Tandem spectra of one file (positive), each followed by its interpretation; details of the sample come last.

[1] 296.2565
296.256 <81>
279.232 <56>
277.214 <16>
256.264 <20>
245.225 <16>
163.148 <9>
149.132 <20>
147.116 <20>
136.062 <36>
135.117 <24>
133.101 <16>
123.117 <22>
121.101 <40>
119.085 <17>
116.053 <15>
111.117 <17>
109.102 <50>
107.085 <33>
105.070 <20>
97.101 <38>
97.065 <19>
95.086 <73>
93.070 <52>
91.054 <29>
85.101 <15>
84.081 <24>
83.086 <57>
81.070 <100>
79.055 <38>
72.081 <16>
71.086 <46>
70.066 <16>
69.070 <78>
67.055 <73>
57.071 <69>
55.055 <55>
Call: Ion formula probably C16H35NNaO2+. This ion alone may not settle the call. Estimated probability 0.76. RT = 2.7 min.
Assigned peaks: 296.256 precursor; 256.264 C16H34NO+ (HNaO lost); 149.132 C11H17+ (C5H18NNaO2 lost); 135.117 C10H15+ (C6H20NNaO2 lost); 123.117 C9H15+ (C7H20NNaO2 lost); 111.117 C8H15+ (C8H20NNaO2 lost); 109.102 C8H13+ (C8H22NNaO2 lost); 107.085 C8H11+ (C8H24NNaO2 lost); 97.101 C7H13+ (C9H22NNaO2 lost); 97.065 C6H9O+ (C10H26NNaO lost); 95.086 C7H11+; 93.070 C7H9+; 85.101 C6H13+; 84.081 C5H10N+; 83.086 C6H11+; 81.070 C6H9+; 79.055 C6H7+; 72.081 C4H10N+; 71.086 C5H11+; 70.066 C4H8N+; 69.070 C5H9+; 67.055 C5H7+; 57.071 C4H9+; 55.055 C4H7+

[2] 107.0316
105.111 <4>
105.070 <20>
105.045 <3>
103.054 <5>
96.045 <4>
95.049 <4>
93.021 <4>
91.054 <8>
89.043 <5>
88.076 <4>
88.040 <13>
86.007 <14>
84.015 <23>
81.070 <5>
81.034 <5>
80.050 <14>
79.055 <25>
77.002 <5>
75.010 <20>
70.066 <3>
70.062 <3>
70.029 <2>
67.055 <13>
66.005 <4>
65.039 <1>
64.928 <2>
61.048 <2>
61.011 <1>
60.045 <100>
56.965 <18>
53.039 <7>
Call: No annotation. RT = 2.3 min

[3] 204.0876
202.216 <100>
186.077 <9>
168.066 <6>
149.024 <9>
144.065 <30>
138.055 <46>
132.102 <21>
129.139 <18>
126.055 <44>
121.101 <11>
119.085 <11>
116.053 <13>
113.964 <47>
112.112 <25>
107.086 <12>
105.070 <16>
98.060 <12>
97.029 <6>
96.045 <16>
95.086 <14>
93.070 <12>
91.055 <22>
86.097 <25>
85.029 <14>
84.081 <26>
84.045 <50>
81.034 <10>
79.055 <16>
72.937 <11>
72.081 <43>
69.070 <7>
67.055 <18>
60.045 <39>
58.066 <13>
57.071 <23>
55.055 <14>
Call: Ion C8H14NO5+, likely [M+H-H2O]+ of C8H15NO6; structure open. This scan alone may not settle the call. Estimated probability 0.71. RT = 2.6 min.
Assigned peaks: 186.077 C8H12NO4+ (H2O lost); 168.066 C8H10NO3+ (2 H2O lost); 144.065 C6H10NO3+ (C2H4O2 lost); 138.055 C7H8NO2+ (CH6O3 lost); 132.102 C6H14NO2+ (C2O3 lost); 126.055 C6H8NO2+ (C2H6O3 lost); 98.060 C5H8NO+ (C3H6O4 lost); 97.029 C5H5O2+ (C3H9NO3 lost); 96.045 C5H6NO+ (C3H8O4 lost); 95.086 C7H11+ (CH3NO5 lost); 93.070 C7H9+ (CH5NO5 lost); 91.055 C7H7+ (CH7NO5 lost); 86.097 C5H12N+ (C3H2O5 lost); 85.029 C4H5O2+ (C4H9NO3 lost); 84.081 C5H10N+ (C3H4O5 lost); 84.045 C4H6NO+ (C4H8O4 lost); 81.034 C5H5O+ (C3H9NO4 lost); 79.055 C6H7+ (C2H7NO5 lost); 72.081 C4H10N+ (C4H4O5 lost); 69.070 C5H9+ (C3H5NO5 lost); 67.055 C5H7+ (C3H7NO5 lost); 60.045 C2H6NO+ (C6H8O4 lost); 58.066 C3H8N+ (C5H6O5 lost); 57.071 C4H9+ (C4H5NO5 lost); 55.055 C4H7+ (C4H7NO5 lost)
Candidates, with the chance of each: 0.44 N-acetylglucosamine, CC(=O)NC1C(O)OC(CO)C(O)C1O as [M+H-H2O]+; 0.05 CC1=NC2C(O1)OC(CO)C(O)C2O as [M+H]+; 0.04 N-Acetyl-D-Mannosamine, CC(=O)NC(C=O)C(O)C(O)C(O)CO as [M+H-H2O]+; 0.04 N-Acetyl-glucopyranosylamine, CC(=O)NC1OC(CO)C(O)C(O)C1O as [M+H-H2O]+; 0.03 2-Acetamidoglucal, CC(=O)NC1=COC(CO)C(O)C1O as [M+H]+; 0.40 none of these

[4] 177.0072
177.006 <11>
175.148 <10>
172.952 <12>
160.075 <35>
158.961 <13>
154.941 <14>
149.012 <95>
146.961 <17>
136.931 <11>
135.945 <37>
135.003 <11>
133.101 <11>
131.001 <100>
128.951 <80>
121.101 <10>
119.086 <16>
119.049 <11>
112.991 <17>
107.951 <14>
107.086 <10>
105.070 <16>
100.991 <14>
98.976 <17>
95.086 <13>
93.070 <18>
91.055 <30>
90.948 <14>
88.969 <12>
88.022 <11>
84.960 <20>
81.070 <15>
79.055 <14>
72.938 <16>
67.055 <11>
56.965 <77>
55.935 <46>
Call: Probably not a sample metabolite as such: iron adduct ion, FeC2H9N4O2+. This scan alone may not settle the call. Estimated probability 0.90. RT = 0.5 min

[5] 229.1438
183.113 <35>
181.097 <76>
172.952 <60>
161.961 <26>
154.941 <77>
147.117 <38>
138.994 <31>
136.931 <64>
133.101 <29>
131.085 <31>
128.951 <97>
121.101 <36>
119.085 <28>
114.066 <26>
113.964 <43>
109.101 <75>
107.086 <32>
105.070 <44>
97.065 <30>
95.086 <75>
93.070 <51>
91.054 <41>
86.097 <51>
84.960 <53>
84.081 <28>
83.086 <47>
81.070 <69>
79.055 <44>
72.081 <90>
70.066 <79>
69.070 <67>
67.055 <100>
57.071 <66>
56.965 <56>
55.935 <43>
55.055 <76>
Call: Neutral losses: C6H10O4 to 83.086. Low-mass fragments fit 109.101 C8H13+, 107.086 C8H11+, 97.065 C6H9O+, 95.086 C7H11+, 93.070 C7H9+, 86.097 C5H12N+, 84.081 C5H10N+, 83.086 C6H11+, 81.070 C6H9+, 79.055 C6H7+, 72.081 C4H10N+, 70.066 C4H8N+, 69.070 C5H9+, 67.055 C5H7+, 57.071 C4H9+, 55.055 C4H7+. RT = 0.4 min

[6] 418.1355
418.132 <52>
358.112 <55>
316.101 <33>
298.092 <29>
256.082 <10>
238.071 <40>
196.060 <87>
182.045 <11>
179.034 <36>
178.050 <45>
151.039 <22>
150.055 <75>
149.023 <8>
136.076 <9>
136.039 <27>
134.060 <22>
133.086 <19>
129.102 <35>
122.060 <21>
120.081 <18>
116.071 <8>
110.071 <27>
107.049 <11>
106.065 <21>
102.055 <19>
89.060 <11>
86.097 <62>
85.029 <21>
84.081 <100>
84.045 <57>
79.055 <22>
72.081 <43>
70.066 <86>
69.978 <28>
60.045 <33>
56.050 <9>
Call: Neutral losses: C6H12O6 to 238.071. Low-mass fragments fit 151.039 C8H7O3+, 136.076 C8H10NO+, 133.086 C6H13O3+, 122.060 C7H8NO+, 120.081 C8H10N+, 116.071 C5H10NO2+, 110.071 C5H8N3+, 107.049 C7H7O+, 106.065 C7H8N+, 102.055 C4H8NO2+, 89.060 C4H9O2+, 86.097 C5H12N+, 85.029 C4H5O2+, 84.081 C5H10N+, 84.045 C4H6NO+, 79.055 C6H7+, 72.081 C4H10N+, 70.066 C4H8N+, 60.045 C2H6NO+, 56.050 C3H6N+. Ranked ion formulas (unconfirmed): C18H20N5O7+ 0.10. RT = 2.2 min

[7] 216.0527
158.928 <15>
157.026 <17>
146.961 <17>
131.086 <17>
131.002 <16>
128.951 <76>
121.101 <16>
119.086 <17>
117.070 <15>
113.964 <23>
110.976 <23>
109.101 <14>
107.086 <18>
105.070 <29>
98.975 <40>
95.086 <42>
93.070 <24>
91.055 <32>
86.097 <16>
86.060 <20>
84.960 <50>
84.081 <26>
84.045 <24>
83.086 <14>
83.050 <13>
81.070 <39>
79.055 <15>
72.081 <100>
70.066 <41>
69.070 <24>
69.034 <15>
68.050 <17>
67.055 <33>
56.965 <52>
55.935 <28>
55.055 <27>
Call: Low-mass fragments fit 86.060 C4H8NO+, 84.081 C5H10N+, 84.045 C4H6NO+, 83.086 C6H11+, 83.050 C5H7O+, 81.070 C6H9+, 79.055 C6H7+, 72.081 C4H10N+, 70.066 C4H8N+, 69.070 C5H9+, 69.034 C4H5O+, 68.050 C4H6N+, 67.055 C5H7+, 55.055 C4H7+. RT = 0.3 min

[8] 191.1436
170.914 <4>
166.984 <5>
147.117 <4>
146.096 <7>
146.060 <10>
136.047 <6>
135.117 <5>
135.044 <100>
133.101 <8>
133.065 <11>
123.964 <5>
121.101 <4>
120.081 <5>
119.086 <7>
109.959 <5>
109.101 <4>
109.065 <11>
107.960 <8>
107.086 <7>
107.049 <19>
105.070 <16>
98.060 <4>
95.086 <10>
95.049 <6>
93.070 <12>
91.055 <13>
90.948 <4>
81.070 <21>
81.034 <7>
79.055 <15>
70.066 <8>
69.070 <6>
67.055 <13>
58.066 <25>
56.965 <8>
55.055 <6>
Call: Ion formula probably C13H19O+. This ion alone may not settle the call. Estimated probability 0.87. RT = 0.3 min.
Assigned peaks: 147.117 C11H15+ (C2H4O lost); 135.117 C10H15+ (C3H4O lost); 133.101 C10H13+ (C3H6O lost); 133.065 C9H9O+ (C4H10 lost); 119.086 C9H11+ (C4H8O lost); 109.065 C7H9O+ (C6H10 lost); 107.086 C8H11+ (C5H8O lost); 107.049 C7H7O+ (C6H12 lost); 105.070 C8H9+ (C5H10O lost); 95.086 C7H11+ (C6H8O lost); 95.049 C6H7O+ (C7H12 lost); 93.070 C7H9+ (C6H10O lost); 91.055 C7H7+ (C6H12O lost); 81.070 C6H9+ (C7H10O lost); 81.034 C5H5O+ (C8H14 lost); 79.055 C6H7+ (C7H12O lost); 69.070 C5H9+ (C8H10O lost); 67.055 C5H7+ (C8H12O lost); 55.055 C4H7+ (C9H12O lost)

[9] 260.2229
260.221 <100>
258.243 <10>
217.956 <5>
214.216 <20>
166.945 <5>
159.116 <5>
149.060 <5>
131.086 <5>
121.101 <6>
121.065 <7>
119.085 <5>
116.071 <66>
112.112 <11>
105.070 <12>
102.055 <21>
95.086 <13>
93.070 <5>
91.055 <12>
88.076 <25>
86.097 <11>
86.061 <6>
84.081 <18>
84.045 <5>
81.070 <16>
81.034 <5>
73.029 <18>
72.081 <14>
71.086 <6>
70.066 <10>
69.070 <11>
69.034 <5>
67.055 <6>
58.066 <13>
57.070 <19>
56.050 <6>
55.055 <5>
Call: Ion formula probably C14H30NO3+. Estimated probability 0.57. RT = 2.6 min.
Assigned peaks: 260.221 precursor; 214.216 C13H28NO+ (CH2O2 lost); 131.086 C10H11+ (C4H19NO3 lost); 121.065 C8H9O+ (C6H21NO2 lost); 119.085 C9H11+ (C5H19NO3 lost); 116.071 C5H10NO2+ (C9H20O lost); 112.112 C7H14N+ (C7H16O3 lost); 105.070 C8H9+ (C6H21NO3 lost); 102.055 C4H8NO2+ (C10H22O lost); 95.086 C7H11+ (C7H19NO3 lost); 93.070 C7H9+ (C7H21NO3 lost); 91.055 C7H7+ (C7H23NO3 lost); 88.076 C4H10NO+ (C10H20O2 lost); 86.097 C5H12N+ (C9H18O3 lost); 86.061 C4H8NO+ (C10H22O2 lost); 84.081 C5H10N+ (C9H20O3 lost); 84.045 C4H6NO+ (C10H24O2 lost); 81.070 C6H9+ (C8H21NO3 lost); 81.034 C5H5O+ (C9H25NO2 lost); 73.029 C3H5O2+ (C11H25NO lost); 72.081 C4H10N+ (C10H20O3 lost); 71.086 C5H11+ (C9H19NO3 lost); 70.066 C4H8N+ (C10H22O3 lost); 69.070 C5H9+ (C9H21NO3 lost); 69.034 C4H5O+ (C10H25NO2 lost); 67.055 C5H7+ (C9H23NO3 lost); 58.066 C3H8N+; 57.070 C4H9+; 56.050 C3H6N+; 55.055 C4H7+

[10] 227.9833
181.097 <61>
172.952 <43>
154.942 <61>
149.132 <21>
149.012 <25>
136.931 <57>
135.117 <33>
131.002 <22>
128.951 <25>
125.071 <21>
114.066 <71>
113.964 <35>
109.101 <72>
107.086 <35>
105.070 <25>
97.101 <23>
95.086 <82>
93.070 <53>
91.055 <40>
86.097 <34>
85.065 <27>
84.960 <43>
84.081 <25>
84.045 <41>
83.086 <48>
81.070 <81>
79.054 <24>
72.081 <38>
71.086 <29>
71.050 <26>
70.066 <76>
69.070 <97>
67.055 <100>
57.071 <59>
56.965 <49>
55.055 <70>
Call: Likely inorganic or metal-containing ion. This scan alone may not settle the call. Estimated probability 0.78. RT = 0.8 min

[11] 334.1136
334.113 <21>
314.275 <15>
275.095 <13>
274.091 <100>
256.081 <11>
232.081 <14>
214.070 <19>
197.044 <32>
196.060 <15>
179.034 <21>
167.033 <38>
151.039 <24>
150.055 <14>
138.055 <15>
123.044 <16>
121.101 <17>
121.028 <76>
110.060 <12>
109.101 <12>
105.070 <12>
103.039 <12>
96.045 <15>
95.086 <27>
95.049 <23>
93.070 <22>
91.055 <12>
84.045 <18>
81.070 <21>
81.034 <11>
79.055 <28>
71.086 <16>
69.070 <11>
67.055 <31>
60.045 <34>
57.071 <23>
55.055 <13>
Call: Ion formula C13H20NO9+; adduct and structure open. Estimated probability 0.99. RT = 0.3 min.
Assigned peaks: 334.113 precursor; 232.081 C9H14NO6+ (C4H6O3 lost); 197.044 C9H9O5+ (C4H11NO4 lost); 196.060 C9H10NO4+ (C4H10O5 lost); 179.034 C9H7O4+ (C4H13NO5 lost); 167.033 C8H7O4+ (C5H13NO5 lost); 151.039 C8H7O3+ (C5H13NO6 lost); 150.055 C8H8NO2+ (C5H12O7 lost); 138.055 C7H8NO2+ (C6H12O7 lost); 123.044 C7H7O2+; 121.028 C7H5O2+; 110.060 C6H8NO+; 109.101 C8H13+; 105.070 C8H9+; 103.039 C4H7O3+; 96.045 C5H6NO+; 95.086 C7H11+; 95.049 C6H7O+; 93.070 C7H9+; 91.055 C7H7+; 84.045 C4H6NO+; 81.070 C6H9+; 81.034 C5H5O+; 79.055 C6H7+; 71.086 C5H11+; 69.070 C5H9+; 67.055 C5H7+; 60.045 C2H6NO+; 57.071 C4H9+; 55.055 C4H7+

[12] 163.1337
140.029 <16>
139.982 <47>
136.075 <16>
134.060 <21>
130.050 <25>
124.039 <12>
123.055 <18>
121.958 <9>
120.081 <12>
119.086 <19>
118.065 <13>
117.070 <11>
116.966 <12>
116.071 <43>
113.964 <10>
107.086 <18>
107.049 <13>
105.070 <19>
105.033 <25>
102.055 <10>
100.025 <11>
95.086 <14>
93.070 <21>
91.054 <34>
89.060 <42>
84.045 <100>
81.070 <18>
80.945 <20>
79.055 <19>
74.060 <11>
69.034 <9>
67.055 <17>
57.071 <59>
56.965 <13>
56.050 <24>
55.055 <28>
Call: Low-mass fragments fit 120.081 C8H10N+, 119.086 C9H11+, 93.070 C7H9+, 91.054 C7H7+, 89.060 C4H9O2+, 57.071 C4H9+. RT = 2.4 min

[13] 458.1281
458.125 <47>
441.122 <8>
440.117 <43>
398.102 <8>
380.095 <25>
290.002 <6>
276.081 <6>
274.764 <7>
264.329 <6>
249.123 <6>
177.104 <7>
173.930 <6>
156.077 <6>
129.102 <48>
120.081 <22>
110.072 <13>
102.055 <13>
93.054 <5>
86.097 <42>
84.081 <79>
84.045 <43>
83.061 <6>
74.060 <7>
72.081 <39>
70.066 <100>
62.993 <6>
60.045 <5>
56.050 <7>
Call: Ion C17H25NNaO12+, likely [M+Na]+ of C17H25NO12; structure open. This ion alone may not settle the call. Estimated probability 0.77. RT = 2.2 min.
Assigned peaks: 458.125 precursor; 440.117 C17H23NNaO11+ (H2O lost); 380.095 C15H19NNaO9+ (C2H6O3 lost); 120.081 C8H10N+; 102.055 C4H8NO2+; 86.097 C5H12N+; 84.081 C5H10N+; 84.045 C4H6NO+; 74.060 C3H8NO+; 72.081 C4H10N+; 70.066 C4H8N+; 60.045 C2H6NO+; 56.050 C3H6N+

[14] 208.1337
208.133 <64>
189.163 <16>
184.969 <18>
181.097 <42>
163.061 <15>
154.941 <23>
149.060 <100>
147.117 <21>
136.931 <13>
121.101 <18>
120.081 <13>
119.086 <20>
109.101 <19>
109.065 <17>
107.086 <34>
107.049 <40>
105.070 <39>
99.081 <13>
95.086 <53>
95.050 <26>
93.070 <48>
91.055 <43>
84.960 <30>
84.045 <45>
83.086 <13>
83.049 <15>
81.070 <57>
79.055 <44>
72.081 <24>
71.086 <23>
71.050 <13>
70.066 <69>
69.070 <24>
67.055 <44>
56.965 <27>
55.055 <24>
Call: Ion formula probably C12H18NO2+. Estimated probability 0.80. RT = 0.3 min.
Assigned peaks: 208.133 precursor; 149.060 C9H9O2+ (C3H9N lost); 147.117 C11H15+ (CH3NO2 lost); 120.081 C8H10N+ (C4H8O2 lost); 119.086 C9H11+ (C3H7NO2 lost); 109.101 C8H13+ (C4H5NO2 lost); 109.065 C7H9O+ (C5H9NO lost); 107.086 C8H11+ (C4H7NO2 lost); 107.049 C7H7O+ (C5H11NO lost); 105.070 C8H9+ (C4H9NO2 lost); 99.081 C6H11O+ (C6H7NO lost); 95.086 C7H11+ (C5H7NO2 lost); 95.050 C6H7O+ (C6H11NO lost); 93.070 C7H9+ (C5H9NO2 lost); 91.055 C7H7+ (C5H11NO2 lost); 84.045 C4H6NO+ (C8H12O lost); 83.086 C6H11+ (C6H7NO2 lost); 83.049 C5H7O+ (C7H11NO lost); 81.070 C6H9+ (C6H9NO2 lost); 79.055 C6H7+ (C6H11NO2 lost); 72.081 C4H10N+ (C8H8O2 lost); 71.086 C5H11+ (C7H7NO2 lost); 71.050 C4H7O+ (C8H11NO lost); 70.066 C4H8N+ (C8H10O2 lost); 69.070 C5H9+ (C7H9NO2 lost); 67.055 C5H7+ (C7H11NO2 lost); 55.055 C4H7+ (C8H11NO2 lost)

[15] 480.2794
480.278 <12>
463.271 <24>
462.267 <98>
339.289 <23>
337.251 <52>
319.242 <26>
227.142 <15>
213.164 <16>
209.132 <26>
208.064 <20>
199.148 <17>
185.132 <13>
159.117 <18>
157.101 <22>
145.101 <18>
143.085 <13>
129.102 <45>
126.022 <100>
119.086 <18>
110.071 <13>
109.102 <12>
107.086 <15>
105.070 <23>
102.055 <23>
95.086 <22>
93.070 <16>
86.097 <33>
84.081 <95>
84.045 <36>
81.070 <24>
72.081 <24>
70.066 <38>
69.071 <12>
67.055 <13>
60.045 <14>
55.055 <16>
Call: Ion formula probably C26H42NO5S+. Class: Steroids and steroid derivatives. Estimated probability 0.53. RT = 2.5 min.
Assigned peaks: 480.278 precursor; 462.267 C26H40NO4S+ (H2O lost); 339.289 C21H39O3+ (C5H3NO2S lost); 319.242 C24H31+ (C2H11NO5S lost); 213.164 C16H21+; 208.064 C7H14NO4S+; 199.148 C15H19+; 185.132 C14H17+; 159.117 C12H15+; 157.101 C12H13+; 145.101 C11H13+; 143.085 C11H11+; 126.022 C2H8NO3S+; 119.086 C9H11+; 109.102 C8H13+; 107.086 C8H11+; 105.070 C8H9+; 102.055 C4H8NO2+; 95.086 C7H11+; 93.070 C7H9+; 86.097 C5H12N+; 84.081 C5H10N+; 84.045 C4H6NO+; 81.070 C6H9+; 72.081 C4H10N+; 70.066 C4H8N+; 69.071 C5H9+; 67.055 C5H7+; 60.045 C2H6NO+; 55.055 C4H7+

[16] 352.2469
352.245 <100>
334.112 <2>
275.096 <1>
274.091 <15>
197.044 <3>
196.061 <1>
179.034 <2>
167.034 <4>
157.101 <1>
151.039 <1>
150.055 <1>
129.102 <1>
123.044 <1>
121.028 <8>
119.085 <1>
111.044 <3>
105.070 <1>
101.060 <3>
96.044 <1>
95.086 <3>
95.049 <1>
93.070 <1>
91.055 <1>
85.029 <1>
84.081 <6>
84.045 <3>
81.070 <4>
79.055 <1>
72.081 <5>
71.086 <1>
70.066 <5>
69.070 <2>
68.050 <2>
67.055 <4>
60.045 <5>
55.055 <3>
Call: Low-mass fragments fit 129.102 C6H13N2O+, 123.044 C7H7O2+, 119.085 C9H11+, 111.044 C6H7O2+, 105.070 C8H9+, 101.060 C5H9O2+, 96.044 C5H6NO+, 95.086 C7H11+, 95.049 C6H7O+, 93.070 C7H9+, 91.055 C7H7+, 85.029 C4H5O2+, 84.081 C5H10N+, 84.045 C4H6NO+, 81.070 C6H9+, 79.055 C6H7+, 72.081 C4H10N+, 71.086 C5H11+, 70.066 C4H8N+, 69.070 C5H9+, 68.050 C4H6N+, 67.055 C5H7+, 60.045 C2H6NO+, 55.055 C4H7+. RT = 2.5 min

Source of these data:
Mass spectrometer: Q Exactive Plus
Run type: blank
Method: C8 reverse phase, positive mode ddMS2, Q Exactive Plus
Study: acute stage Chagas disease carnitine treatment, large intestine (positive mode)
